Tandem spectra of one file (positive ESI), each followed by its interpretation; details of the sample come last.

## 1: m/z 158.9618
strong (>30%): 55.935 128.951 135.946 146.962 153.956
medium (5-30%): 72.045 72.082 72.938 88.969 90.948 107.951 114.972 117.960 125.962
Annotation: Likely inorganic or metal-containing ion. Confidence 0.80. RT = 364 s

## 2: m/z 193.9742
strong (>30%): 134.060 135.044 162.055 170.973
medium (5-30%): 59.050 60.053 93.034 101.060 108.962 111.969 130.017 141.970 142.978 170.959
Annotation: Not annotated. RT = 365 s

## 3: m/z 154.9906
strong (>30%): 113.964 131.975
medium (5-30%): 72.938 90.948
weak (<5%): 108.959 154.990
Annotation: Likely inorganic or metal-containing ion. Confidence 0.80. RT = 367 s

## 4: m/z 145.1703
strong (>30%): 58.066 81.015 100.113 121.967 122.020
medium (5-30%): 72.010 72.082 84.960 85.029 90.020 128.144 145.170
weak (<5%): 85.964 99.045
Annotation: Likely formula C8H20N2 ([M+H]+, ion C8H21N2+). Some main peaks are unassigned, so the spectrum may be mixed. RT = 367 s

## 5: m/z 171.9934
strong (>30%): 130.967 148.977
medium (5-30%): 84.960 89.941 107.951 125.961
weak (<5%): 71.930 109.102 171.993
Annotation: Likely inorganic or metal-containing ion. Confidence 0.80. RT = 368 s

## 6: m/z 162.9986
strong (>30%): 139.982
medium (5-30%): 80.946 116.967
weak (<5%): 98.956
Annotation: Likely inorganic or metal-containing ion. Confidence 0.80. RT = 368 s

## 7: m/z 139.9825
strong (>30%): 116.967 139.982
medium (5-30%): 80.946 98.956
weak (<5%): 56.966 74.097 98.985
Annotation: Likely inorganic or metal-containing ion. This scan alone may not settle the call. Confidence 0.78. RT = 369 s

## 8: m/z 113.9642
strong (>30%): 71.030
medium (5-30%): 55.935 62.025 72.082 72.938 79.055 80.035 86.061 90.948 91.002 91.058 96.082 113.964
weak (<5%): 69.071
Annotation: Reads as iron adduct ion (FeC2H4NO+). This scan alone may not settle the call. Confidence 0.95. RT = 370 s

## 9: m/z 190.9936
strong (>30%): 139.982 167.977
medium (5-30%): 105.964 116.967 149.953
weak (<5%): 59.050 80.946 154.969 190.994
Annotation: Likely inorganic or metal-containing ion. Confidence 0.80. RT = 370 s

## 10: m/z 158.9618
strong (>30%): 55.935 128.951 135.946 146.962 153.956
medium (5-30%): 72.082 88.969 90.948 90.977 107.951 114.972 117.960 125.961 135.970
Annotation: Likely inorganic or metal-containing ion. Confidence 0.80. RT = 370 s

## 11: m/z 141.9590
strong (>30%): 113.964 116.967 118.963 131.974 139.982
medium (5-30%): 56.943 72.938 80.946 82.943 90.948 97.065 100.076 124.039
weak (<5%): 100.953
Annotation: Likely inorganic or metal-containing ion. Confidence 0.80. RT = 370 s

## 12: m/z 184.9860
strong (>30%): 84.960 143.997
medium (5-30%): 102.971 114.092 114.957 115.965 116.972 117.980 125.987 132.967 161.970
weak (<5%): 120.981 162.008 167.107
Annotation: Likely inorganic or metal-containing ion. Confidence 0.80. RT = 371 s

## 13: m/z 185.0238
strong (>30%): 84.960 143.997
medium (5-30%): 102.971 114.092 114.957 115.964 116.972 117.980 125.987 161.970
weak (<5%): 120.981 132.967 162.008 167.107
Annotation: Likely inorganic or metal-containing ion. Confidence 0.80. RT = 371 s

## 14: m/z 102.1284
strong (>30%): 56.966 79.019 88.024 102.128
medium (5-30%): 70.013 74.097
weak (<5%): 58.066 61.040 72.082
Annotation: Tentative composition C6H16N+. This spectrum alone may not be enough to confirm it. Some main peaks are unassigned, so the spectrum may be mixed. RT = 372 s

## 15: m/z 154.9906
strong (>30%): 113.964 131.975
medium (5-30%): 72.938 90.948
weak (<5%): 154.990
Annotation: Likely inorganic or metal-containing ion. Confidence 0.80. RT = 373 s

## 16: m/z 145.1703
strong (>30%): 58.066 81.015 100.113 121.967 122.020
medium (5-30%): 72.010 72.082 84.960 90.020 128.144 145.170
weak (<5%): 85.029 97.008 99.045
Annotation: Likely formula C8H20N2 ([M+H]+, ion C8H21N2+). Some main peaks are unassigned, so the spectrum may be mixed. RT = 373 s

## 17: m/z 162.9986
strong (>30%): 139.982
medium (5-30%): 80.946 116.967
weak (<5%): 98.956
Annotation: Likely inorganic or metal-containing ion. Confidence 0.80. RT = 374 s

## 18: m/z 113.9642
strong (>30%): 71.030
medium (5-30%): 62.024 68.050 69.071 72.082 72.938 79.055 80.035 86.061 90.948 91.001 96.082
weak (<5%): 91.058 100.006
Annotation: Reads as iron adduct ion (FeC2H4NO+). This scan alone may not settle the call. Confidence 0.95. RT = 375 s

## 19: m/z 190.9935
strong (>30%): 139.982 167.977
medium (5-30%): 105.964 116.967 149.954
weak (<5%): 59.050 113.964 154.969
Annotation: Likely inorganic or metal-containing ion. Confidence 0.80. RT = 376 s

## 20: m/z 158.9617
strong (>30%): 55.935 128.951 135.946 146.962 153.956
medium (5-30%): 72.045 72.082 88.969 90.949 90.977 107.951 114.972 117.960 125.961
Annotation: Likely inorganic or metal-containing ion. Confidence 0.80. RT = 376 s

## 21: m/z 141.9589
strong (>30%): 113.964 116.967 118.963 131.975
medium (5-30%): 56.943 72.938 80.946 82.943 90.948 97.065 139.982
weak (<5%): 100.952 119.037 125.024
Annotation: Likely inorganic or metal-containing ion. Confidence 0.80. RT = 376 s

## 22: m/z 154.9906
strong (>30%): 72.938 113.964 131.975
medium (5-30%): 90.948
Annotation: Likely inorganic or metal-containing ion. Confidence 0.80. RT = 378 s

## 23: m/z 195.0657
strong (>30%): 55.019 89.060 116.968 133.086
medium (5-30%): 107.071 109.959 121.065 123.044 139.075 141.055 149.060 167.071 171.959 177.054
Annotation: Likely formula C10H10O4 ([M+H]+, ion C10H11O4+). RT = 379 s

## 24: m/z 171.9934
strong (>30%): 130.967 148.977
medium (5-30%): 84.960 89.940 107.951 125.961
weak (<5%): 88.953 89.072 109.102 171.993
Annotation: Likely inorganic or metal-containing ion. Confidence 0.80. RT = 379 s

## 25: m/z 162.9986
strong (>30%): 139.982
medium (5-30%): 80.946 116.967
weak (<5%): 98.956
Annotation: Likely inorganic or metal-containing ion. Confidence 0.80. RT = 380 s

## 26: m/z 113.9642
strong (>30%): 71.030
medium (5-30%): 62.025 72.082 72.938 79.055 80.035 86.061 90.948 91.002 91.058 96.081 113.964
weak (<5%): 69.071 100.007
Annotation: Reads as iron adduct ion (FeC2H4NO+). Confidence 0.97. RT = 381 s

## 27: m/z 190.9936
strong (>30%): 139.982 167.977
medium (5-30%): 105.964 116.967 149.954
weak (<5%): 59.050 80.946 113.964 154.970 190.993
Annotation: Likely inorganic or metal-containing ion. Confidence 0.80. RT = 382 s

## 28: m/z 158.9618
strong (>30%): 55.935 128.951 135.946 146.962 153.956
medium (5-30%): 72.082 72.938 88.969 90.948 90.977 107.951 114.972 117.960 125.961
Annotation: Likely inorganic or metal-containing ion. Confidence 0.80. RT = 382 s

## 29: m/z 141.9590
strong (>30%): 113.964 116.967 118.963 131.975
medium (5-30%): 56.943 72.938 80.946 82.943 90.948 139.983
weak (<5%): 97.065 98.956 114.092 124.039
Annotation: Likely inorganic or metal-containing ion. Confidence 0.80. RT = 382 s

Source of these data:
Organism or sample type: Piper betle
Instrument: Q Exactive
Sample: material: leaf
Title: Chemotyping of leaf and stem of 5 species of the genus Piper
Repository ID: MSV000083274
